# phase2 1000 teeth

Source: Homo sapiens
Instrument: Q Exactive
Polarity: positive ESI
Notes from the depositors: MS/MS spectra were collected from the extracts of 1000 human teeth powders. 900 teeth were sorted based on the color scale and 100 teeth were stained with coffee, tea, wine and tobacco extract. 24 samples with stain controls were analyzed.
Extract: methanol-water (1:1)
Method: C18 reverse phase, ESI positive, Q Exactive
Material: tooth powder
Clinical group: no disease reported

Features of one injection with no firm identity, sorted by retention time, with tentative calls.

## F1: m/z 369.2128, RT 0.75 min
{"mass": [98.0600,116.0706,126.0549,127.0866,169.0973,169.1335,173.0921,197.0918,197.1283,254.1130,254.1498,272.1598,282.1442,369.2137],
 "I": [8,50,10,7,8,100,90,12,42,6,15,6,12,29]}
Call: [M+H]+ of C17H28N4O5; probably Pro-Val-Gly-Pro, CC(C)C(NC(=O)C1CCCN1)C(=O)NCC(=O)N1CCCC1C(=O)O or a near isomer. Class: Polypeptides. (p = 0.75).
Peaks: 98.0600 = C5H8NO+; 116.0706 = C5H10NO2+; 126.0549 = C6H8NO2+; 127.0866 = C6H11N2O+; 169.0973 = C8H13N2O2+; 169.1335 = C9H17N2O+; 173.0921 = C7H13N2O3+; 197.0918 = C9H13N2O3+; 197.1283 = C10H17N2O2+; 254.1130 = C11H16N3O4+; 254.1498 = C12H20N3O3+; 272.1598 = C12H22N3O4+ (C5H7NO lost); 282.1442 = C13H20N3O4+ (C4H9NO lost); 369.2137 = C17H29N4O5+ (precursor)
Ranked candidates for C17H28N4O5 [M+H]+: 75% Pro-Val-Gly-Pro, CC(C)C(NC(=O)C1CCCN1)C(=O)NCC(=O)N1CCCC1C(=O)O; 25% none of these

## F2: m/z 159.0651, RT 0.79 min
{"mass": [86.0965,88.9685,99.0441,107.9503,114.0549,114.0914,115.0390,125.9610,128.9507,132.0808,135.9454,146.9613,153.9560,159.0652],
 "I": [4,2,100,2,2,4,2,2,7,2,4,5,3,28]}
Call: Ion formula probably C7H11O4+. (p = 0.53).
Peaks: 99.0441 = C5H7O2+ (C2H4O2 lost); 159.0652 = C7H11O4+ (precursor)

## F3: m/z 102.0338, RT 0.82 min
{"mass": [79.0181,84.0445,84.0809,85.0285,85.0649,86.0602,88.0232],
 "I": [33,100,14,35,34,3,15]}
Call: Formula: undetermined. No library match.

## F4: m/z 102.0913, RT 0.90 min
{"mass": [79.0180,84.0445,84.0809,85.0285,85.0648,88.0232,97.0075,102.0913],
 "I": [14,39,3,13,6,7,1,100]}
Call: Composition C5H12NO+; not identified further.

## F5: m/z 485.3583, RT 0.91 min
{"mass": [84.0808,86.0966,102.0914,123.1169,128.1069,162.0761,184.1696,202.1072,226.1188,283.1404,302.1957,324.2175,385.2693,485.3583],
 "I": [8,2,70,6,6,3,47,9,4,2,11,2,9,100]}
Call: Tentatively CC1(C)CC(OC(=O)CCC(=O)OC2CC(C)(C)N(CCO)C(C)(C)C2)CC(C)(C)N1CCO (C26H48N2O6, [M+H]+). (p = 0.69).
Peaks: 84.0808 = C5H10N+; 102.0914 = C5H12NO+; 123.1169 = C9H15+; 128.1069 = C7H14NO+; 162.0761 = C6H12NO4+; 184.1696 = C11H22NO+; 202.1072 = C9H16NO4+; 302.1957 = C15H28NO5+; 385.2693 = C20H37N2O5+; 485.3583 = C26H49N2O6+ (precursor)
Ranked candidates for C26H48N2O6 [M+H]+: 69% CC1(C)CC(OC(=O)CCC(=O)OC2CC(C)(C)N(CCO)C(C)(C)C2)CC(C)(C)N1CCO; 4% CCON1C(C)(C)CC(OC(=O)CCC(=O)OC2CC(C)(C)N(OCC)C(C)(C)C2)CC1(C)C; 27% none of these

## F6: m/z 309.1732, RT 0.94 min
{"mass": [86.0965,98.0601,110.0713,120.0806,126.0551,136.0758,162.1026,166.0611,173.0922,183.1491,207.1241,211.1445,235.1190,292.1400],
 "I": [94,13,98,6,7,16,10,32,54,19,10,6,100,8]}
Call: Fragments with one fitting formula: 136.0758 C8H10NO+, 120.0806 C8H10N+, 98.0601 C5H8NO+, 86.0965 C5H12N+. Often a marker: 136.0758 (tyrosine immonium), 86.0965 (leucine or isoleucine immonium); isomers are possible. Formula: undetermined. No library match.

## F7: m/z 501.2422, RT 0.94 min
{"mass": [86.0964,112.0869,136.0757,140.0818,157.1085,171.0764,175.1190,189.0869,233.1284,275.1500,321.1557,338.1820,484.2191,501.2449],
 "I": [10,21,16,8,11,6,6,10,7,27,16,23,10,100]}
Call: [M+H]+ of C24H32N6O6; probably Arg-Tyr-Tyr, NC(N)=NCCCC(N)C(=O)NC(Cc1ccc(O)cc1)C(=O)NC(Cc1ccc(O)cc1)C(=O)O or a near isomer. Class: Polypeptides. (p = 0.72).
Peaks: 86.0964 = C5H12N+; 112.0869 = C5H10N3+; 136.0757 = C8H10NO+; 140.0818 = C6H10N3O+; 157.1085 = C6H13N4O+; 171.0764 = C7H11N2O3+; 175.1190 = C6H15N4O2+; 189.0869 = C7H13N2O4+; 233.1284 = C13H17N2O2+; 321.1557 = C15H21N4O4+; 338.1820 = C15H24N5O4+; 484.2191 = C24H30N5O6+ (NH3 lost); 501.2449 = C24H33N6O6+ (precursor)
Ranked candidates for C24H32N6O6 [M+H]+: 72% Arg-Tyr-Tyr, NC(N)=NCCCC(N)C(=O)NC(Cc1ccc(O)cc1)C(=O)NC(Cc1ccc(O)cc1)C(=O)O; 5% Tyr-Arg-Tyr, NC(N)=NCCCC(NC(=O)C(N)Cc1ccc(O)cc1)C(=O)NC(Cc1ccc(O)cc1)C(=O)O; 23% none of these

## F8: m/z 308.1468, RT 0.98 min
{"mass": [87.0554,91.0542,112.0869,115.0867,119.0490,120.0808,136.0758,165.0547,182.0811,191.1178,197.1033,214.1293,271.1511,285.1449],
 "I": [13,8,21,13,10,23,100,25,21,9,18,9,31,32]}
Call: Fragments with one fitting formula: 136.0758 C8H10NO+, 120.0808 C8H10N+, 115.0867 C5H11N2O+, 112.0869 C5H10N3+, 91.0542 C7H7+, 87.0554 C3H7N2O+. Often a marker: 136.0758 (tyrosine immonium), 120.0808 (phenylalanine immonium); isomers are possible. Formula: undetermined. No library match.

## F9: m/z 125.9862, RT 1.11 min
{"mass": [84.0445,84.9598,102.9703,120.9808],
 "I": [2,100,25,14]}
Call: Probably not a sample metabolite as such: calcium adduct ion, CaC3H4NO2+. (p = 0.65)

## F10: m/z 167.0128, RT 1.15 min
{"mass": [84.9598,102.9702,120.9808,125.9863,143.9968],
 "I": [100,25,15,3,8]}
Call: Reads as inorganic or metal-containing ion. (p = 0.80)

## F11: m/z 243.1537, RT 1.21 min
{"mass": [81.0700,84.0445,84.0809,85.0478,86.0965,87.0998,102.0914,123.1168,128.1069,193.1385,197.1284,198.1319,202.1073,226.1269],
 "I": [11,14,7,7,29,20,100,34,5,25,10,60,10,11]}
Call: Precursor loses NH3 to 226.1269, CH3NO to 198.1319. Fragments with one fitting formula: 123.1168 C9H15+, 102.0914 C5H12NO+, 86.0965 C5H12N+, 84.0809 C5H10N+, 84.0445 C4H6NO+, 81.0700 C6H9+. Often a marker: 86.0965 (leucine or isoleucine immonium); isomers are possible. Formula: undetermined. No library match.

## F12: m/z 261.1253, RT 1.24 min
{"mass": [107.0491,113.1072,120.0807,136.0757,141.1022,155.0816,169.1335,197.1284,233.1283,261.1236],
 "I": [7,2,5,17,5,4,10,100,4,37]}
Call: Likely formula C14H16N2O3 ([M+H]+, ion C14H17N2O3+).

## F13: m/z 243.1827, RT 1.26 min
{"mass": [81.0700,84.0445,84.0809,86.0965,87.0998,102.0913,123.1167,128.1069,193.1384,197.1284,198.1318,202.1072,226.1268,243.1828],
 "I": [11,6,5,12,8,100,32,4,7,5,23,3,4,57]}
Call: Fragments with one fitting formula: 123.1167 C9H15+, 86.0965 C5H12N+, 84.0809 C5H10N+, 84.0445 C4H6NO+, 81.0700 C6H9+. Formula: undetermined. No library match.

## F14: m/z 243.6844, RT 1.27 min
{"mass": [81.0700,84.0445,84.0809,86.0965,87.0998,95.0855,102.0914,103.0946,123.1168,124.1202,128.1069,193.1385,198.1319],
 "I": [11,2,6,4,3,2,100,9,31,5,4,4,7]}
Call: Formula: undetermined. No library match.

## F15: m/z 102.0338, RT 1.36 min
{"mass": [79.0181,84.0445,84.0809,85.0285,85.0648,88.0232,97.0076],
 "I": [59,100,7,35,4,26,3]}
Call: Formula: undetermined. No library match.

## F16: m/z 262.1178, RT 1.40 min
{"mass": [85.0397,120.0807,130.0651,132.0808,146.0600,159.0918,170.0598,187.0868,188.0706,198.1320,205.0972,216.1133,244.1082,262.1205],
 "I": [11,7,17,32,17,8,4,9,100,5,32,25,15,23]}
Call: Tentatively Glycyl-tryptophan, NCC(=O)NC(Cc1c[nH]c2ccccc12)C(=O)O or a related isomer (C13H15N3O3, [M+H]+). Class: Carboxylic acids and derivatives. (p = 0.68).
Peaks: 85.0397 = C3H5N2O+; 120.0807 = C8H10N+; 130.0651 = C9H8N+; 132.0808 = C9H10N+; 146.0600 = C9H8NO+; 159.0918 = C10H11N2+; 170.0598 = C11H8NO+ (C2H8N2O2 lost); 187.0868 = C11H11N2O+ (C2H5NO2 lost); 188.0706 = C11H10NO2+ (C2H6N2O lost); 205.0972 = C11H13N2O2+ (C2H3NO lost); 216.1133 = C12H14N3O+ (CH2O2 lost); 244.1082 = C13H14N3O2+ (H2O lost); 262.1205 = C13H16N3O3+ (precursor)
Ranked candidates for C13H15N3O3 [M+H]+: 68% Glycyl-tryptophan, NCC(=O)NC(Cc1c[nH]c2ccccc12)C(=O)O; 32% none of these

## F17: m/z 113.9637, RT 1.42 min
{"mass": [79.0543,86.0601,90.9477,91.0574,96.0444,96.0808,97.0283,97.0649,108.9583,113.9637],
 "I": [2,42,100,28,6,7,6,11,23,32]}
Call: Formula: undetermined. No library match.

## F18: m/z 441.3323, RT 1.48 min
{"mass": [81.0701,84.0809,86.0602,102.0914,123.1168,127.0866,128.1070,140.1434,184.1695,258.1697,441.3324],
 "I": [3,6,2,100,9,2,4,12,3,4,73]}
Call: Likely formula C24H44N2O5 ([M+H]+, ion C24H45N2O5+). Class: Piperidines. (p = 0.89).
Peaks: 84.0809 = C5H10N+; 102.0914 = C5H12NO+; 123.1168 = C9H15+; 140.1434 = C9H18N+; 441.3324 = C24H45N2O5+ (precursor)
Ranked candidates for C24H44N2O5 [M+H]+: 16% CC1(C)CC(OC(=O)CCC(=O)OC2CC(C)(C)N(CCO)C(C)(C)C2)CC(C)(C)N1 (in silico); 84% none of these

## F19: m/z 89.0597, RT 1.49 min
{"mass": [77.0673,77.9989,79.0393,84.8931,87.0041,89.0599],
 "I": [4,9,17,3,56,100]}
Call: Ion formula probably C4H9O2+. This scan alone may not settle the call.

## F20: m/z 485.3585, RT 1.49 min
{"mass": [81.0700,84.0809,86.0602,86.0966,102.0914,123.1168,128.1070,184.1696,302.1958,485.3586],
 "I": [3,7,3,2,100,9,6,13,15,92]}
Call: Likely CC1(C)CC(OC(=O)CCC(=O)OC2CC(C)(C)N(CCO)C(C)(C)C2)CC(C)(C)N1CCO (C26H48N2O6, [M+H]+). Class: Piperidines. (p = 0.72).
Peaks: 84.0809 = C5H10N+ tetrahydropyridinium (piperidine type); 102.0914 = C5H12NO+; 123.1168 = C9H15+; 128.1070 = C7H14NO+; 184.1696 = C11H22NO+ (piece *C1CC(C)(C)N(CCO)C(C)(C)C1); 302.1958 = C15H28NO5+ (piece *OC(=O)CCC(=O)OC1CC(C)(C)N(CCO)C(C)(C)C1); 485.3586 = C26H49N2O6+ (precursor)
Ranked candidates for C26H48N2O6 [M+H]+: 72% CC1(C)CC(OC(=O)CCC(=O)OC2CC(C)(C)N(CCO)C(C)(C)C2)CC(C)(C)N1CCO; 4% CCON1C(C)(C)CC(OC(=O)CCC(=O)OC2CC(C)(C)N(OCC)C(C)(C)C2)CC1(C)C; 24% none of these

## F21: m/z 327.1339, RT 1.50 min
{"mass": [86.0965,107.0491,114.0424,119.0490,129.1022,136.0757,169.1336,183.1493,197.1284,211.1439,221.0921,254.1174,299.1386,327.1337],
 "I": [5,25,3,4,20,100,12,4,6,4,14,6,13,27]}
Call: [M+H]+ of C18H18N2O4; probably O=C1NC(Cc2ccc(O)cc2)C(=O)NC1Cc1ccc(O)cc1 or a near isomer. Class: Carboxylic acids and derivatives. (p = 0.79).
Peaks: 86.0965 = C5H12N+; 107.0491 = C7H7O+; 129.1022 = C6H13N2O+; 136.0757 = C8H10NO+; 221.0921 = C11H13N2O3+; 254.1174 = C16H16NO2+ (C2H3NO2 lost); 299.1386 = C17H19N2O3+ (CO lost); 327.1337 = C18H19N2O4+ (precursor)
Ranked candidates for C18H18N2O4 [M+H]+: 79% O=C1NC(Cc2ccc(O)cc2)C(=O)NC1Cc1ccc(O)cc1; 21% none of these

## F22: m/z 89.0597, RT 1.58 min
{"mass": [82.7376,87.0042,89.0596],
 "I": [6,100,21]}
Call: Ion formula probably C4H9O2+. This scan alone may not settle the call.

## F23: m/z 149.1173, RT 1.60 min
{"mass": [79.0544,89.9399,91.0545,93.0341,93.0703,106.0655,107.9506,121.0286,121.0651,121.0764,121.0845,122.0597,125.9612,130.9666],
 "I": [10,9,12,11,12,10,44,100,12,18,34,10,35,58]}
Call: Composition C7H17O3+; not identified further. This scan alone may not settle the call.

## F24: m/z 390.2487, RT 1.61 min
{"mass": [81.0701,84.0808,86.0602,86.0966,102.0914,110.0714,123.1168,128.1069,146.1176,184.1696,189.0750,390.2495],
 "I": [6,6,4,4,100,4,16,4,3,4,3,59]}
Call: Likely formula C19H35NO7 ([M+H]+, ion C19H36NO7+). (p = 0.70).
Peaks: 81.0701 = C6H9+; 84.0808 = C5H10N+; 86.0966 = C5H12N+; 102.0914 = C5H12NO+; 123.1168 = C9H15+; 128.1069 = C7H14NO+; 390.2495 = C19H36NO7+ (precursor)

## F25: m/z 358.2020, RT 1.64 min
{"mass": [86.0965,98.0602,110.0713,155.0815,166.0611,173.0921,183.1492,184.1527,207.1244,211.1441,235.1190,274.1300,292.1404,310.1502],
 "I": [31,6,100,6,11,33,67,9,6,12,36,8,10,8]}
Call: Fragments with one fitting formula: 98.0602 C5H8NO+, 86.0965 C5H12N+. Often a marker: 86.0965 (leucine or isoleucine immonium); isomers are possible. Formula: undetermined. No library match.

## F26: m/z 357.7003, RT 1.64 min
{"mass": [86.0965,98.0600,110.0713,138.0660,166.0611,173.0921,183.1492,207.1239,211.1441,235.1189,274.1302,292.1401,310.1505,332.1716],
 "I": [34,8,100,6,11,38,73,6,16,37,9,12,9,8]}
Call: Fragments with one fitting formula: 138.0660 C6H8N3O+, 86.0965 C5H12N+. Often a marker: 86.0965 (leucine or isoleucine immonium); isomers are possible. Formula: undetermined. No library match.

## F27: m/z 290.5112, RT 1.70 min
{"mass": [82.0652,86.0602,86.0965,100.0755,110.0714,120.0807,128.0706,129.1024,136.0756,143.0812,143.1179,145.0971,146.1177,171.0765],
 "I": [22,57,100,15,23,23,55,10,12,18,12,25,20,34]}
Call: Fragments with one fitting formula: 86.0965 C5H12N+, 86.0602 C4H8NO+, 82.0652 C5H8N+. Often a marker: 86.0965 (leucine or isoleucine immonium); isomers are possible. Formula: undetermined. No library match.

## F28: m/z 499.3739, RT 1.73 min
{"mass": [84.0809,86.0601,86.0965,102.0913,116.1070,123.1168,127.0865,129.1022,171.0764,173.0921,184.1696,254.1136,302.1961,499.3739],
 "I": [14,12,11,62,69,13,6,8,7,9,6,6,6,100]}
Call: Ion formula probably C27H51N2O6+. (p = 0.56).
Peaks: 84.0809 = C5H10N+; 86.0601 = C4H8NO+; 86.0965 = C5H12N+; 102.0913 = C5H12NO+; 116.1070 = C6H14NO+; 123.1168 = C9H15+; 127.0865 = C6H11N2O+; 129.1022 = C6H13N2O+; 171.0764 = C7H11N2O3+; 173.0921 = C7H13N2O3+; 184.1696 = C11H22NO+; 302.1961 = C15H28NO5+; 499.3739 = C27H51N2O6+ (precursor)

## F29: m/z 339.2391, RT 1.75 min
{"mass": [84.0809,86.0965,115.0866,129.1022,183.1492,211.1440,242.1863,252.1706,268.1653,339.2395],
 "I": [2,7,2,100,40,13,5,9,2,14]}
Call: Formula candidates: C17H31N4O3+ 0.88. The first would be C17H30N4O3 as [M+H]+. Assuming C17H31N4O3+: fragments: 252.1706 C13H22N3O2+, 242.1863 C12H24N3O2+, 211.1440 C11H19N2O2+, 183.1492 C10H19N2O+, 129.1022 C6H13N2O+, 86.0965 C5H12N+. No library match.
